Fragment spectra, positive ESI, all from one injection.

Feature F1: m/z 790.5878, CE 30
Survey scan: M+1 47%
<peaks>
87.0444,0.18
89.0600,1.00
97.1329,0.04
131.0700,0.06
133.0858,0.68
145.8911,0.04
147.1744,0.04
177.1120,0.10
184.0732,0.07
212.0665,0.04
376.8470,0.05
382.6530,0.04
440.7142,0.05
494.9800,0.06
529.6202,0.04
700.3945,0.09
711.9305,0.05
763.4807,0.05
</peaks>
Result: Ion formula probably C39H84NO14+. Estimated probability 0.58. tR 380 s.
Ranked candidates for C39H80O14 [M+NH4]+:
  CCCCCCCCCCCCCOCCOCCOCCOCCOCCOCCOCCOCCOCCOCCOCCOCCOCCO 0.31
  other 0.69
Assigned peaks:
  177.1120 C8H17O4+
  133.0858 C6H13O3+
  131.0700 C6H11O3+
  89.0600 C4H9O2+
  87.0444 C4H7O2+

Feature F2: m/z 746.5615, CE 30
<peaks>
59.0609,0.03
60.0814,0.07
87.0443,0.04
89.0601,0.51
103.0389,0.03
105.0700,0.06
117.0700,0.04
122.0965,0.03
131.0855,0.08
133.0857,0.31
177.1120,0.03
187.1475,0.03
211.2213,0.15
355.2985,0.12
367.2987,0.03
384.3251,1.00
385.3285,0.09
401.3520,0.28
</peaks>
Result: Ion formula probably C37H80NO13+. The call may need more than this one scan. The spectrum may be mixed. tR 381 s.

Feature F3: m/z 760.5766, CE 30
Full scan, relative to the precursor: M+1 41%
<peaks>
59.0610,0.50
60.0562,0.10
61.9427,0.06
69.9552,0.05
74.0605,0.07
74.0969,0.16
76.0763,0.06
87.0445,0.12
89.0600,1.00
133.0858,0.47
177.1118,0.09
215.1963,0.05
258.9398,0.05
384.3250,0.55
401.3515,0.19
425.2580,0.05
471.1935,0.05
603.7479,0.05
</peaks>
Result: Ion formula probably C38H82NO13+. Estimated probability 0.64. tR 381 s.
Ranked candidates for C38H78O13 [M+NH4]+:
  CCCCCCCCCCCCCCOCCOCCOCCOCCOCCOCCOCCOCCOCCOCCOCCOCCO 0.12
  other 0.88
Assigned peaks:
  177.1118 C8H17O4+
  133.0858 C6H13O3+
  89.0600 C4H9O2+
  87.0445 C4H7O2+

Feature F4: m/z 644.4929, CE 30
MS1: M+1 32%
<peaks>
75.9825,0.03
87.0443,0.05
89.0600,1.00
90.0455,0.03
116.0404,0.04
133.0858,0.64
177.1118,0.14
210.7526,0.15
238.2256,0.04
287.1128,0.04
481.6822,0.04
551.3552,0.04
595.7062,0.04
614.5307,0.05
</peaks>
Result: Ion C32H70NO11+, likely [M+NH4]+ of C32H66O11; structure open. Likely class: Organooxygen compounds. Estimated probability 0.86. tR 382 s.
Ranked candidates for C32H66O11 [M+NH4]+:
  CCCCCCCCCCCCOCCOCCOCCOCCOCCOCCOCCOCCOCCOCCO 0.20
  CC(C)CC(C)CC(CC(C)C)OCCOCCOCCOCCOCCOCCOCCOCCOCCOCCO 0.06
  CCCCCCCCCCC(C)OCCOCCOCCOCCOCCOCCOCCOCCOCCOCCO (in silico) 0.04
  other 0.70
Assigned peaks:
  287.1128 C13H19O7+
  177.1118 C8H17O4+
  133.0858 C6H13O3+
  89.0600 C4H9O2+
  87.0443 C4H7O2+

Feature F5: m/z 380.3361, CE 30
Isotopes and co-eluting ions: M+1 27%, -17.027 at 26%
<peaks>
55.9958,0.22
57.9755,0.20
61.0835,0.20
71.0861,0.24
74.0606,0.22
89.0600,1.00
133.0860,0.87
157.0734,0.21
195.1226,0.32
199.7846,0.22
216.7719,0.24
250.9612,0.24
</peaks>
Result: Ion formula probably C20H46NO5+. Estimated probability 0.74. tR 384 s.
Assigned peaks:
  195.1226 C8H19O5+
  71.0861 C5H11+

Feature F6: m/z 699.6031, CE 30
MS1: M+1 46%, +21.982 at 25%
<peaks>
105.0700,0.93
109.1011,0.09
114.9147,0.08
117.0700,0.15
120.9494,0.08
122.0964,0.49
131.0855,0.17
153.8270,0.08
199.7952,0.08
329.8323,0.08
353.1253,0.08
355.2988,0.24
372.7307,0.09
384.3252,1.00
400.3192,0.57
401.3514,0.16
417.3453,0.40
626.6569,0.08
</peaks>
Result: Ion formula probably C44H79N2O4+. Estimated probability 0.64. tR 384 s.
Ranked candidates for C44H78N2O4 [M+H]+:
  CCCCCCC(O)CC=CCCCCCCCC(=O)NCc1cccc(CNC(=O)CCCCCCCCCCC(O)CCCCCC)c1 (in silico) 0.15
  other 0.85
Assigned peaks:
  355.2988 C25H39O+
  131.0855 C10H11+
  122.0964 C8H12N+
  117.0700 C9H9+
  109.1011 C8H13+
  105.0700 C8H9+

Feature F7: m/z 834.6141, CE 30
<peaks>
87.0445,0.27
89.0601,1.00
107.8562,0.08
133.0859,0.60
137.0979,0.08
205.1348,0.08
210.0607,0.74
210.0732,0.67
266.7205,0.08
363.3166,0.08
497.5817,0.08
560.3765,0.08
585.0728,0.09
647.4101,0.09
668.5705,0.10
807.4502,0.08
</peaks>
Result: Fragments with one fitting formula: 133.0859 C6H13O3+, 89.0601 C4H9O2+, 87.0445 C4H7O2+. Possible markers: 133.0859 (polyethylene glycol unit), 89.0601 (polyethylene glycol unit). tR 386 s.

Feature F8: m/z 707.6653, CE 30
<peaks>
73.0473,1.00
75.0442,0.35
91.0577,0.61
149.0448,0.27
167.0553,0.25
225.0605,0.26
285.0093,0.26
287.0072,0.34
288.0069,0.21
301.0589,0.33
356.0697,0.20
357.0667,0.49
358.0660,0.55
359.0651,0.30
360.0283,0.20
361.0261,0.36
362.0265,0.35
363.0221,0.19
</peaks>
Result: Fragments with one fitting formula: 149.0448 C5H9O5+, 75.0442 C3H7O2+. The spectrum may be mixed. tR 386 s.

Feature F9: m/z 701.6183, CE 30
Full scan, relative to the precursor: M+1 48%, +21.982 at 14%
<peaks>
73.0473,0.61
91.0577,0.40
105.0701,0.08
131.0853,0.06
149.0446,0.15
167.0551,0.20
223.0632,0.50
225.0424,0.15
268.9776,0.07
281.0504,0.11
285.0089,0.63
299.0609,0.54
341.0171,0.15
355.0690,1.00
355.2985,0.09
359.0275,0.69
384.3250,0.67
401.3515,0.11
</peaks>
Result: Fragments with one fitting formula: 149.0446 C5H9O5+, 131.0853 C10H11+, 105.0701 C8H9+. tR 387 s.

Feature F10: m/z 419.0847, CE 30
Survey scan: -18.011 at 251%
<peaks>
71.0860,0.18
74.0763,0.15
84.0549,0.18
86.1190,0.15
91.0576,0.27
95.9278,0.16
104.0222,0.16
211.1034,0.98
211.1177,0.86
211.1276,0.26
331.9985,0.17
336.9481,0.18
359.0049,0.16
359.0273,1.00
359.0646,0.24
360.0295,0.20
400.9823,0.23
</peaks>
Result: Neutral losses: C2H4O2 to 359.0646. Fragments with one fitting formula: 71.0860 C5H11+. tR 387 s.

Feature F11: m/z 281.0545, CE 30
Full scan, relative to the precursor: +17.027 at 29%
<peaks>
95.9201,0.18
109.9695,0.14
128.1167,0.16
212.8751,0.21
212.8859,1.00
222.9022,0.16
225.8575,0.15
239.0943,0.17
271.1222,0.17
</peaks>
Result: Likely inorganic or metal-containing ion. Estimated probability 0.65. tR 388 s.

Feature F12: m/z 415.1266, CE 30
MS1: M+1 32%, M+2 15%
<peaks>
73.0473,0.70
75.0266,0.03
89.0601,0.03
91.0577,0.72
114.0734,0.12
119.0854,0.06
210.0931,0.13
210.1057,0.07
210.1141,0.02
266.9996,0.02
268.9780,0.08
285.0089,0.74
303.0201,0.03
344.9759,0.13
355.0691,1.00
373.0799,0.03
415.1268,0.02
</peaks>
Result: Likely siloxane background ion. Estimated probability 0.95. tR 388 s.

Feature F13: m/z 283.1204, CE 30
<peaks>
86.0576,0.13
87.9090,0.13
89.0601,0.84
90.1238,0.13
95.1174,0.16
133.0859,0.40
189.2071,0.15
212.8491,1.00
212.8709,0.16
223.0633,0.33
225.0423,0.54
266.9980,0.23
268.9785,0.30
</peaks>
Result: Fragments with one fitting formula: 133.0859 C6H13O3+, 89.0601 C4H9O2+. Possible markers: 133.0859 (polyethylene glycol unit), 89.0601 (polyethylene glycol unit). tR 388 s.

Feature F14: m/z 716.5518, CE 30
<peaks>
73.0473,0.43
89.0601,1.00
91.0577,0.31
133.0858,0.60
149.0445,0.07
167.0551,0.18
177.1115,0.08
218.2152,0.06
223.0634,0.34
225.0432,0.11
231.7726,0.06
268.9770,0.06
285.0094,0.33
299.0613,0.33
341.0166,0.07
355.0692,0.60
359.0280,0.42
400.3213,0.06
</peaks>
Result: Ion formula probably C36H78NO12+. This scan alone may not settle the call. The spectrum may be mixed. tR 389 s.

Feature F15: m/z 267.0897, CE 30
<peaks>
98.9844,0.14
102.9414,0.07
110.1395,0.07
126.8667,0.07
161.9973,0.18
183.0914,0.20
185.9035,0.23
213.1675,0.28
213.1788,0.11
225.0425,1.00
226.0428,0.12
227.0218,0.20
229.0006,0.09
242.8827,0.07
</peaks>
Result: Likely siloxane background ion. Estimated probability 0.95. tR 389 s.

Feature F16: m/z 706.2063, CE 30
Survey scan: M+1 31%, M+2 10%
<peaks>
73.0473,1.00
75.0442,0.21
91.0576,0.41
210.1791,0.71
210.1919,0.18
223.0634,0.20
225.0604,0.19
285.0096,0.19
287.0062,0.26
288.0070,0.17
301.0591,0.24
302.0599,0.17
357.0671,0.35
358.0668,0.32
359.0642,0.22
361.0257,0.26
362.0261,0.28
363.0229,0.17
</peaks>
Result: Fragments with one fitting formula: 75.0442 C3H7O2+. tR 389 s.

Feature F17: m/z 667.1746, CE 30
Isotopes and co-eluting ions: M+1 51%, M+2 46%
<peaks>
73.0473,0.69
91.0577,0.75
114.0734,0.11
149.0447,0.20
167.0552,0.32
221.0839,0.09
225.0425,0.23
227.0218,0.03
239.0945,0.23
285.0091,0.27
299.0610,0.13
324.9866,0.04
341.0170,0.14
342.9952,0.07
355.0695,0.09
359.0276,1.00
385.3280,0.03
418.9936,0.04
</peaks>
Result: Likely siloxane background ion. Estimated probability 0.95. tR 390 s.

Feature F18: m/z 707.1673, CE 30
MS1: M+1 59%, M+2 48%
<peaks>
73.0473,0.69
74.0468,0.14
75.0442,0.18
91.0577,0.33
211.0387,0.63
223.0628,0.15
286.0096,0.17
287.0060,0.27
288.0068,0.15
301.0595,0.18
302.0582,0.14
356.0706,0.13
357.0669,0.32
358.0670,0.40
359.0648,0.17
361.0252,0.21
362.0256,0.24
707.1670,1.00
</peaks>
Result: Fragments with one fitting formula: 75.0442 C3H7O2+. tR 391 s.

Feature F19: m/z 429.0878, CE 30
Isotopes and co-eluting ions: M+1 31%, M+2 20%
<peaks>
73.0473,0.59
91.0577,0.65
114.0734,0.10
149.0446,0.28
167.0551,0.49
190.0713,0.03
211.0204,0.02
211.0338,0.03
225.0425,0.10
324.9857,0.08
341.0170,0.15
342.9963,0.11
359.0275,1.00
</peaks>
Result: Likely siloxane background ion. Estimated probability 0.95. tR 391 s.

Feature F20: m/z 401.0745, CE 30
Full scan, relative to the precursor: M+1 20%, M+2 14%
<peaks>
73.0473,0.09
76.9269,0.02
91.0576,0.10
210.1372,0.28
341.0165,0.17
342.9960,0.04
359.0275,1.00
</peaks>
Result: Likely siloxane background ion. Estimated probability 0.95. tR 391 s.

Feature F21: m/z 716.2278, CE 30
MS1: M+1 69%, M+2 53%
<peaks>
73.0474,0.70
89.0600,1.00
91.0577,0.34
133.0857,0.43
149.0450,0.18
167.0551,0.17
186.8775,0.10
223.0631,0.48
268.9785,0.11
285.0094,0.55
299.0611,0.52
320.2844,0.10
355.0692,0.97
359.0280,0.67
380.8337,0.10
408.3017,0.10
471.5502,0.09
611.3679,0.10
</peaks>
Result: Likely siloxane background ion. Estimated probability 0.95. tR 392 s.

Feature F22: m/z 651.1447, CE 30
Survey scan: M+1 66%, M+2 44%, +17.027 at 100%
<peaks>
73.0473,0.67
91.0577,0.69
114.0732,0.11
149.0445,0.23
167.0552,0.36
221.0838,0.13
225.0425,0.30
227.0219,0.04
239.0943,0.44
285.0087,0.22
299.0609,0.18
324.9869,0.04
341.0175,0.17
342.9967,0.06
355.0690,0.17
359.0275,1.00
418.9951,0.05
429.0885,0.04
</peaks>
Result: Likely siloxane background ion. Estimated probability 0.95. tR 392 s.

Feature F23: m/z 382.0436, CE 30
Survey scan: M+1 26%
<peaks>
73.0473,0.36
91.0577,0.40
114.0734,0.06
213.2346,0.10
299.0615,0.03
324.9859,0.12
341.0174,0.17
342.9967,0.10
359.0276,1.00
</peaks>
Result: Likely siloxane background ion. Estimated probability 0.95. tR 392 s.

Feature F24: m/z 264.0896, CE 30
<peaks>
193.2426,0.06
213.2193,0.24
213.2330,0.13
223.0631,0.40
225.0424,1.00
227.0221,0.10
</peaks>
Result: Likely siloxane background ion. Estimated probability 0.95. tR 392 s.

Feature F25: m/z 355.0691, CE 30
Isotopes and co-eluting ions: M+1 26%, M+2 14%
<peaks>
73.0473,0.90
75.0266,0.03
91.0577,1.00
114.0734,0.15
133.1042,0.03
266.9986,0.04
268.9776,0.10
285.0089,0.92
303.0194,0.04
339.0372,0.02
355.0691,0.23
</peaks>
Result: Likely siloxane background ion. Estimated probability 0.95. tR 392 s.

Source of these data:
Instrument: Thermo Q Exactive HF-X Orbitrap
Preparation in this study: Plasma fractionated by FPLC (Superose 6); lipids extracted with MTBE/methanol/water with SPLASH internal standard; reversed-phase C30 LC-MS, Q Exactive HF-X, polarity switching, 200-1400 m/z.
Study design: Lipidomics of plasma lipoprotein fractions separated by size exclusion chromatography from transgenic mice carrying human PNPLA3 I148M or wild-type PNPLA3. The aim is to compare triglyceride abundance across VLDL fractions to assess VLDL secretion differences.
Run type: pooled QC
Method: reversed phase C30, polarity switching
Sample metadata: sec fraction: QC Pool; chromatography: Reversed phase; Thermo Accucore C30 (150 x 2.1 mm, 2.6 µm)
Study: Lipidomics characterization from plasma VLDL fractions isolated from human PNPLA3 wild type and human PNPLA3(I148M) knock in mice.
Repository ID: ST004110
